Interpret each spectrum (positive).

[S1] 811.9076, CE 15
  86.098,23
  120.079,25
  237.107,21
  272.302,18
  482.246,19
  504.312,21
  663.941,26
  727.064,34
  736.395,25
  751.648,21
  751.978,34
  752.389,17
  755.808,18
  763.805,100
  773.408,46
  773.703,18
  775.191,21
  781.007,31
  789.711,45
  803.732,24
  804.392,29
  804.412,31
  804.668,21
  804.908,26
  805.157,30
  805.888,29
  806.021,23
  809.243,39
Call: Likely multiply charged ion. This ion alone may not settle the call. Estimated probability 0.90. The spectrum may be mixed. Elutes at 7.1 min.

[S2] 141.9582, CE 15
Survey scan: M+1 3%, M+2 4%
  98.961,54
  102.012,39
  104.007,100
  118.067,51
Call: Likely inorganic or metal-containing ion. A better scan would help confirm this. Estimated probability 0.78. Elutes at 0.2 min.

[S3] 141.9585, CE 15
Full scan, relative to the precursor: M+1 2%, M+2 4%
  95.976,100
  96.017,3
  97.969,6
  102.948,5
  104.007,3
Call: Likely inorganic or metal-containing ion. A better scan would help confirm this. Estimated probability 0.77. Elutes at 0.2 min.

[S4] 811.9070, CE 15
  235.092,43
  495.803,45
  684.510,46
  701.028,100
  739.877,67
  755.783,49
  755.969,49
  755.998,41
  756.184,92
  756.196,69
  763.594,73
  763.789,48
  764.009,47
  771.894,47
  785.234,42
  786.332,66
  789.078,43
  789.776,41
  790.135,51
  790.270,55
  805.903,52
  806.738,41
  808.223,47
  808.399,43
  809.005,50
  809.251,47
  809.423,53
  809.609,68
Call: Likely multiply charged ion. This ion alone may not settle the call. Estimated probability 0.90. The spectrum may be mixed. Elutes at 7.2 min.

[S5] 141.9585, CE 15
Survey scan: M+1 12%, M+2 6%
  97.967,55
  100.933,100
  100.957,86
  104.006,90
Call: Likely inorganic or metal-containing ion. A better scan would help confirm this. Estimated probability 0.78. Elutes at 0.3 min.

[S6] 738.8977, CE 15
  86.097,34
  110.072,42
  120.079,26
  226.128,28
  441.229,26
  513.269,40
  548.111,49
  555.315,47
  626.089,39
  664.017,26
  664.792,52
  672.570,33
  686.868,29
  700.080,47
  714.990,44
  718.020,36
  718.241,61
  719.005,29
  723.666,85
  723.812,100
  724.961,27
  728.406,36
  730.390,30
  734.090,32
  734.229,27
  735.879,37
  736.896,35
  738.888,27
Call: Fragments with one fitting formula: 86.097 C5H12N+. Possible markers: 86.097 (leucine or isoleucine immonium). No confident formula. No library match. The spectrum may be mixed. Elutes at 7.2 min.

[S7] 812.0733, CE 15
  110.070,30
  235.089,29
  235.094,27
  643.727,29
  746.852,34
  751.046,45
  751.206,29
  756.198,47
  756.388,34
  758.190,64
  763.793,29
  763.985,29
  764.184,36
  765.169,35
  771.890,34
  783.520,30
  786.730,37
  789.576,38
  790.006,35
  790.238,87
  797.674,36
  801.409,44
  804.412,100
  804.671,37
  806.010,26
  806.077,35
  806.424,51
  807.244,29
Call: Likely multiply charged ion. This ion alone may not settle the call. Estimated probability 0.90. The spectrum may be mixed. Elutes at 7.1 min.

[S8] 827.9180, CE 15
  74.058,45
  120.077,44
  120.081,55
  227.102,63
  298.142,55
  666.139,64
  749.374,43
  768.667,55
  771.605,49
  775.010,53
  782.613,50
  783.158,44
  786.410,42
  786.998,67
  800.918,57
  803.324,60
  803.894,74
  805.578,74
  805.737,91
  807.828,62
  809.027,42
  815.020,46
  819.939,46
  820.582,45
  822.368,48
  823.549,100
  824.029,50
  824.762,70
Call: Likely multiply charged ion. This ion alone may not settle the call. Estimated probability 0.90. The spectrum may be mixed. Elutes at 7.1 min.

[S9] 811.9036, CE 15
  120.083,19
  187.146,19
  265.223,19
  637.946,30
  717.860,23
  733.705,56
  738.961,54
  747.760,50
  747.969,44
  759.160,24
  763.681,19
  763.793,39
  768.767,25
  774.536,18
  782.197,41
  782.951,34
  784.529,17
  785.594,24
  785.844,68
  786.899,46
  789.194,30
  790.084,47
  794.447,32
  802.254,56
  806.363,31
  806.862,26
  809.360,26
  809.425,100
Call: Likely multiply charged ion. This ion alone may not settle the call. Estimated probability 0.90. The spectrum may be mixed. Elutes at 7.0 min.

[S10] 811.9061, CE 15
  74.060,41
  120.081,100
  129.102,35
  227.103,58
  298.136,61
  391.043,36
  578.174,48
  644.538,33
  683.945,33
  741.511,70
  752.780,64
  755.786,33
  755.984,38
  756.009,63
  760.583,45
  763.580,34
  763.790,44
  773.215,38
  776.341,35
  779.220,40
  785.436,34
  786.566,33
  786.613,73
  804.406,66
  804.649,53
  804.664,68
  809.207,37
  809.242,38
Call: Likely multiply charged ion. This ion alone may not settle the call. Estimated probability 0.90. The spectrum may be mixed. Elutes at 7.1 min.

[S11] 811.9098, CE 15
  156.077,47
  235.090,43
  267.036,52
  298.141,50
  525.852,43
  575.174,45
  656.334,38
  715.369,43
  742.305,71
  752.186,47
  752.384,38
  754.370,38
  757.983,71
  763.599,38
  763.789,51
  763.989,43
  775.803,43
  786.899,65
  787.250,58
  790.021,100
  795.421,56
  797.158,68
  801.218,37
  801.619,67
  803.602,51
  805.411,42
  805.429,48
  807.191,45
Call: Likely multiply charged ion. This ion alone may not settle the call. Estimated probability 0.90. The spectrum may be mixed. Elutes at 7.2 min.

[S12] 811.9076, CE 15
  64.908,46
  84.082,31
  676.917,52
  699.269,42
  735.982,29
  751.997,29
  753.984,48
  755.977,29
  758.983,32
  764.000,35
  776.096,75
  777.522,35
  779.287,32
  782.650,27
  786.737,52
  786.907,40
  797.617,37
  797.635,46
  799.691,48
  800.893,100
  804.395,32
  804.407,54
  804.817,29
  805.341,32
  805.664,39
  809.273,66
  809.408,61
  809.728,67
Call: Likely multiply charged ion. This ion alone may not settle the call. Estimated probability 0.90. The spectrum may be mixed. Elutes at 7.0 min.

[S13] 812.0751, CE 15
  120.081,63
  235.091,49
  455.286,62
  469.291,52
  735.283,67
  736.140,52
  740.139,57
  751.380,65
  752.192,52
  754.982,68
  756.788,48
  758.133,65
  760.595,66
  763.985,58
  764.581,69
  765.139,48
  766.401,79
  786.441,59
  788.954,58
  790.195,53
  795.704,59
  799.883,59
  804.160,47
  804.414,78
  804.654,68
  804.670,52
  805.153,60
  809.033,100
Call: Likely multiply charged ion. This ion alone may not settle the call. Estimated probability 0.90. The spectrum may be mixed. Elutes at 7.1 min.

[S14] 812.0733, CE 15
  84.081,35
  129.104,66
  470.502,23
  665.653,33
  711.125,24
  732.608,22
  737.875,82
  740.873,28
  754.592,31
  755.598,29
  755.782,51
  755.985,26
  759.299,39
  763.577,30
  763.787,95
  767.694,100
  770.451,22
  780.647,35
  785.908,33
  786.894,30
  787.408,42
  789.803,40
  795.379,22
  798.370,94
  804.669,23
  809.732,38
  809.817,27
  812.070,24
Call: Likely multiply charged ion. This ion alone may not settle the call. Estimated probability 0.90. The spectrum may be mixed. Elutes at 7.1 min.

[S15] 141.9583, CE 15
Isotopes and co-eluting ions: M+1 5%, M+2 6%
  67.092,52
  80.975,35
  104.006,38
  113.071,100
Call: Likely inorganic or metal-containing ion. A better scan would help confirm this. Estimated probability 0.78. Elutes at 0.4 min.

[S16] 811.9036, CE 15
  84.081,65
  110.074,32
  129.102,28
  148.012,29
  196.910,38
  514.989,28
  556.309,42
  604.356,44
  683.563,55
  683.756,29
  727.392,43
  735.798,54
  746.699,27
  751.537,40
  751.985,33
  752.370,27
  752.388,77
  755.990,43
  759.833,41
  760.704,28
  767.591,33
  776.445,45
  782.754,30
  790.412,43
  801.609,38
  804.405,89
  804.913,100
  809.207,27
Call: Likely multiply charged ion. This ion alone may not settle the call. Estimated probability 0.90. The spectrum may be mixed. Elutes at 7.0 min.

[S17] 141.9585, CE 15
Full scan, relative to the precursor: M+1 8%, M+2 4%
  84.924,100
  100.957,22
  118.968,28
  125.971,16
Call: Likely inorganic or metal-containing ion. A better scan would help confirm this. Estimated probability 0.78. Elutes at 0.2 min.

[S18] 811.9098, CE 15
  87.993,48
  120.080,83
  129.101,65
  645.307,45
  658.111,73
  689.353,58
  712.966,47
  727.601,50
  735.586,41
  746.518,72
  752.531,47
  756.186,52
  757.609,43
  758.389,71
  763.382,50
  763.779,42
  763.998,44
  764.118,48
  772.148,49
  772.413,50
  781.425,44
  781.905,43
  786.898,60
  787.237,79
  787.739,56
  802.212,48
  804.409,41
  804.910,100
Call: Likely multiply charged ion. This ion alone may not settle the call. Estimated probability 0.90. The spectrum may be mixed. Elutes at 7.2 min.

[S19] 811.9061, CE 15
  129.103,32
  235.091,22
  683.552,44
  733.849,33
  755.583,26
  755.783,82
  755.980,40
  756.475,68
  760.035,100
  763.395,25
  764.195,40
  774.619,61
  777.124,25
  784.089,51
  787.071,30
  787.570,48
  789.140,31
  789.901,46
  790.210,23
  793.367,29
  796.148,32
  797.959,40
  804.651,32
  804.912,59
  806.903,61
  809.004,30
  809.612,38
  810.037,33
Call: Likely multiply charged ion. This ion alone may not settle the call. Estimated probability 0.90. The spectrum may be mixed. Elutes at 7.1 min.

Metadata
Instrument: Waters SYNAPT G2-S
